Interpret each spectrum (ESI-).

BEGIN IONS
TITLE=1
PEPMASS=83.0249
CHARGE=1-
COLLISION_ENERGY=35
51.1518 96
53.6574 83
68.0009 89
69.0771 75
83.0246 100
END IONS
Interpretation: Best ion formula, uncertain: C3H3N2O-. This scan alone may not settle the call. Some main peaks are unassigned, so the spectrum may be mixed. Eluted at 13.4 min.

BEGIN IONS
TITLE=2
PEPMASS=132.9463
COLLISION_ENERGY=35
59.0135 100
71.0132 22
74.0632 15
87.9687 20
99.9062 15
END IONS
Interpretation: Not annotated. Eluted at 13.4 min.

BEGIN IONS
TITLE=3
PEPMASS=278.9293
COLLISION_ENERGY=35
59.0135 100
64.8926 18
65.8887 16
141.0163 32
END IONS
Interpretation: Reads as salt cluster ion (C4H6O8ClNaK-). This scan alone may not settle the call. Eluted at 13.4 min.

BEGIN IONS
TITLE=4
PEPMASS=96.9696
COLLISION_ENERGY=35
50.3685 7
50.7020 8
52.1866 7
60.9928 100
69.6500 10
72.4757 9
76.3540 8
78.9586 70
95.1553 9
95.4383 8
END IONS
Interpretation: CH2ClO3-; most likely CH3ClO3 as [M-H]-. No structure assigned. This scan alone may not settle the call. Eluted at 13.4 min.
Assigned peaks: 78.9586 = CClO2- (loss of H2O); 60.9928 = CHO3- (loss of HCl)
Possible structures (probability): 0.28 chloromethanetriol, OC(O)(O)Cl as [M-H]-; 0.09 Carbonic acid, O=C(O)O as [M+Cl]-; 0.63 none of these

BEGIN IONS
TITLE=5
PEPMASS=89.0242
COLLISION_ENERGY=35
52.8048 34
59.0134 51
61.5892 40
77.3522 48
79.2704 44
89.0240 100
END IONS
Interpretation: Composition C3H5O3-; not identified further. May be an in-source fragment. Eluted at 13.4 min.

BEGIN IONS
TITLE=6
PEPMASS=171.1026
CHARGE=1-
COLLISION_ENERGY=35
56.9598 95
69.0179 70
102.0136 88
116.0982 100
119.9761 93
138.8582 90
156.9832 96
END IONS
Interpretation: Composition C9H15O3-; not identified further. This scan alone may not settle the call. Some main peaks are unassigned, so the spectrum may be mixed. Eluted at 13.4 min.

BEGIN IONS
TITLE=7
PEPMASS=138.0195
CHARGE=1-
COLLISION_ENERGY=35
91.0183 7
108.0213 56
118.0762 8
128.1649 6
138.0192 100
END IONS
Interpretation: C6H4NO3-; most likely C6H5NO3 as [M-H]-. No structure assigned. Eluted at 13.4 min.

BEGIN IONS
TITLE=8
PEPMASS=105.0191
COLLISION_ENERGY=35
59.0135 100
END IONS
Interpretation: Composition C3H5O4-; not identified further. This scan alone may not settle the call. Eluted at 13.4 min.
Assigned peaks: 59.0135 = C2H3O2- (loss of CH2O2)

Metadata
Source: Vibrio cholerae
Mass spectrometer: Thermo Fusion Orbitrap
Strain: N16961 background
Method: hilic neg
Material: bacterial cells
This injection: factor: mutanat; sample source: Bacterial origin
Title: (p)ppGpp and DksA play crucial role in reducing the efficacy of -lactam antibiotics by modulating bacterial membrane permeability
